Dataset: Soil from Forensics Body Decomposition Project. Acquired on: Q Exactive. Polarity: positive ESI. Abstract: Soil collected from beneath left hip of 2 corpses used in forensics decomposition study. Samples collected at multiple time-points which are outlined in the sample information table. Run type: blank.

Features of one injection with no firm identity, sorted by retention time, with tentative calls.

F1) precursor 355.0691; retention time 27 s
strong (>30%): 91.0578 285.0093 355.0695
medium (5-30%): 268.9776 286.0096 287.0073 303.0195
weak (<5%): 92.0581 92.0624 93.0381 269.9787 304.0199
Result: Reads as siloxane background ion.

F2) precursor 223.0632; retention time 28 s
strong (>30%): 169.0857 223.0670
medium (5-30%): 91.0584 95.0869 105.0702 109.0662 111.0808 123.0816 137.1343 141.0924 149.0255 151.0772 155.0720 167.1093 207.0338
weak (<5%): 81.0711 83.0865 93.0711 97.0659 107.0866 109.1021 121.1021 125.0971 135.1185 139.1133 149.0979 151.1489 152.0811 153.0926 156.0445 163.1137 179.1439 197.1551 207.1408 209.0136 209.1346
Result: Low-mass fragments fit 125.0971 C8H13O+, 111.0808 C7H11O+, 107.0866 C8H11+, 105.0702 C8H9+, 83.0865 C6H11+.

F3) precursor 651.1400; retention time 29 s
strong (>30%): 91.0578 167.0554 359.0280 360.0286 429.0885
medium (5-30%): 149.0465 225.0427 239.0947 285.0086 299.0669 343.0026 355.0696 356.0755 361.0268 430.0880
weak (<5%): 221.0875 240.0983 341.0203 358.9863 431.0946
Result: Reads as siloxane background ion.

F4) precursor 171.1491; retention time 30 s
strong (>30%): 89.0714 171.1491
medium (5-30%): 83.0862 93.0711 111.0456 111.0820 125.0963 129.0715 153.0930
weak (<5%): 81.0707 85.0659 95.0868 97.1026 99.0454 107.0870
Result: Ion C9H19N2O+, likely [M+H]+ of C9H18N2O; structure open.
Ranked candidates for C9H18N2O [M+H]+: 3-Cyclohexyl-1,1-dimethylurea, CN(C)C(=O)NC1CCCCC1 24% | 1-Cyclohexyl-3-ethylurea, CCNC(=O)NC1CCCCC1 5% | other 71%
Assigned peaks: 83.0862 = C6H11+ (loss of C3H8N2O) | 89.0714 = C3H9N2O+ (loss of C6H10) | 125.0963 = C8H13O+ (loss of CH6N2) | 171.1491 = C9H19N2O+ (precursor)

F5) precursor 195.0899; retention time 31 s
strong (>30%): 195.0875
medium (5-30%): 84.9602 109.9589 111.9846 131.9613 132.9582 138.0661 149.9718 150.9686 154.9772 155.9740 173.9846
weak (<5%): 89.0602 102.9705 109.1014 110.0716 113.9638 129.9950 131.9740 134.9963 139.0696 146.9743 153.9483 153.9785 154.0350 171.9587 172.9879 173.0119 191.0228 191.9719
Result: Probably not a sample metabolite as such: calcium adduct ion, CaC4H17N3O3+.

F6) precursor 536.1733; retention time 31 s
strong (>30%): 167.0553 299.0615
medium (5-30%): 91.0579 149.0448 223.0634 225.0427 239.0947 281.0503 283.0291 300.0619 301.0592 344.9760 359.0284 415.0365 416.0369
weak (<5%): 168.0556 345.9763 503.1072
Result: Reads as siloxane background ion.

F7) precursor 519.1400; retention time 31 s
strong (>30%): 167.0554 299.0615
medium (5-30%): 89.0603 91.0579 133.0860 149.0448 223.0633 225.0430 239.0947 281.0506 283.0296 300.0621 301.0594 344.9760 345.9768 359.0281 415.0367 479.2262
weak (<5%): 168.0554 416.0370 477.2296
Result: Reads as siloxane background ion.

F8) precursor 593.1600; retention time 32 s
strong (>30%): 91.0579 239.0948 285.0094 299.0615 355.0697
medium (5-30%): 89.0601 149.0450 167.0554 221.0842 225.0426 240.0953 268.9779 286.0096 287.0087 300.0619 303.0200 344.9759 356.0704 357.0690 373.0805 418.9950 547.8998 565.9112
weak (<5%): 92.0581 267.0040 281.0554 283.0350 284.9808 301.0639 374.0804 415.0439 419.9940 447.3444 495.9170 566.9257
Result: Reads as siloxane background ion.

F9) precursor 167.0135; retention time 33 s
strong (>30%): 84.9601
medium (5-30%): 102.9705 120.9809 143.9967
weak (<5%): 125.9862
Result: Reads as inorganic or metal-containing ion.

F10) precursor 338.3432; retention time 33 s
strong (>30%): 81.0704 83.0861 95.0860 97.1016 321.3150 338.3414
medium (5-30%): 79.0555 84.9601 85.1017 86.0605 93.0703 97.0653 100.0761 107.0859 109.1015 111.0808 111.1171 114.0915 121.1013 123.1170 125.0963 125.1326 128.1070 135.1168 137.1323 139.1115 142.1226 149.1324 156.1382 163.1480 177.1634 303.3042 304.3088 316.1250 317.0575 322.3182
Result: Ion C22H44NO+, likely [M+H]+ of C22H43NO; structure open. Class: Fatty Acyls.
Assigned peaks: 81.0704 = C6H9+ | 83.0861 = C6H11+ | 85.1017 = C6H13+ | 86.0605 = C4H8NO+ | 93.0703 = C7H9+ | 95.0860 = C7H11+ | 97.0653 = C6H9O+ | 97.1016 = C7H13+ | 100.0761 = C5H10NO+ | 107.0859 = C8H11+ | 109.1015 = C8H13+ | 111.0808 = C7H11O+ | 111.1171 = C8H15+ | 114.0915 = C6H12NO+ | 121.1013 = C9H13+ | 123.1170 = C9H15+ | 125.0963 = C8H13O+ | 125.1326 = C9H17+ | 128.1070 = C7H14NO+ | 135.1168 = C10H15+ | 137.1323 = C10H17+ | 139.1115 = C9H15O+ | 142.1226 = C8H16NO+ | 149.1324 = C11H17+ | 156.1382 = C9H18NO+ | 163.1480 = C12H19+ | 177.1634 = C13H21+ | 303.3042 = C22H39+ (loss of H2O + NH3) | 321.3150 = C22H41O+ (loss of NH3) | 338.3414 = C22H44NO+ (precursor)

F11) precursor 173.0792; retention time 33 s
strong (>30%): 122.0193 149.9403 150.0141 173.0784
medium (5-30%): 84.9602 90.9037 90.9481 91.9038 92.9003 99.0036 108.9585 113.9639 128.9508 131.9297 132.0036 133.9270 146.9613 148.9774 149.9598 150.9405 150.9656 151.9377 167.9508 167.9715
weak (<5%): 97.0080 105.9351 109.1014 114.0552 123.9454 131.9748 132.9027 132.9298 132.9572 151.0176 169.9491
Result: Ion formula probably C6H14NaO4+. The call may need more than this one scan. Some main peaks are unassigned, so the spectrum may be mixed.

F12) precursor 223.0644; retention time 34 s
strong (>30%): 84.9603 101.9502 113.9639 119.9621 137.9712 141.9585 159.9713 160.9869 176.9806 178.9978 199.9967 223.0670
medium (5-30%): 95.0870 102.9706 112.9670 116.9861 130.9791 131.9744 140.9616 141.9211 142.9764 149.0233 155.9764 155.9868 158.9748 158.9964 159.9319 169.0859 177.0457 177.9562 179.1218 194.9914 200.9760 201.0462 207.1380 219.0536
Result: No confident match or formula.

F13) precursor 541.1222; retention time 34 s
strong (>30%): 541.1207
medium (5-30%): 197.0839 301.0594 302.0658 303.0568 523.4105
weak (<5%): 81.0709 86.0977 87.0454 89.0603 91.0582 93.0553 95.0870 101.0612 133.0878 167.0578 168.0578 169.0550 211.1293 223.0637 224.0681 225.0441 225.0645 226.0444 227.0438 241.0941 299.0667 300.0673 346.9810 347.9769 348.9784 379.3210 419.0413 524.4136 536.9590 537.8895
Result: Low-mass fragments fit 93.0553 C3H9O3+, 89.0603 C4H9O2+, 81.0709 C6H9+.

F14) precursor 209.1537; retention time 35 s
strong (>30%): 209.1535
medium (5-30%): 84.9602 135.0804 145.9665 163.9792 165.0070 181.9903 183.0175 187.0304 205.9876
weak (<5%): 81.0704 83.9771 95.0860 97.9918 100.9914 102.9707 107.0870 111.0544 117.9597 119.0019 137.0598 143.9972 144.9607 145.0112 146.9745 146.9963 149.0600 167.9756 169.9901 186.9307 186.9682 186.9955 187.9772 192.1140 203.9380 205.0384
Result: Ion formula probably C13H21O2+.

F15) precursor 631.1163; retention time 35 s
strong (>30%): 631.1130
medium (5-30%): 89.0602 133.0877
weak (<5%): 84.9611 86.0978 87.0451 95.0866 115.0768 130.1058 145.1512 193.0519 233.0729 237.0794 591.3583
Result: Low-mass fragments fit 89.0602 C4H9O2+, 87.0451 C4H7O2+.

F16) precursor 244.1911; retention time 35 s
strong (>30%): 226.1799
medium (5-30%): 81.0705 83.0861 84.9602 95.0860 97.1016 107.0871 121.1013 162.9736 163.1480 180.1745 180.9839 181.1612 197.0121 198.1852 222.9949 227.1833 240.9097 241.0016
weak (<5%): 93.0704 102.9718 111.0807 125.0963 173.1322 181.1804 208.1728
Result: Tentatively N-Undecanoylglycine, CCCCCCCCCCC(=O)NCC(=O)O or a related isomer (C13H25NO3, [M+H]+). Class: Carboxylic acids and derivatives.
Ranked candidates for C13H25NO3 [M+H]+: N-Undecanoylglycine, CCCCCCCCCCC(=O)NCC(=O)O 52% | other 48%
Assigned peaks: 81.0705 = C6H9+ | 83.0861 = C6H11+ | 95.0860 = C7H11+ | 97.1016 = C7H13+ | 121.1013 = C9H13+ | 163.1480 = C12H19+ (loss of CH7NO3) | 173.1322 = C13H17+ (loss of H9NO3) | 180.1745 = C12H22N+ (loss of CH2O2 + H2O) | 198.1852 = C12H24NO+ (loss of CH2O2) | 226.1799 = C13H24NO2+ (loss of H2O)
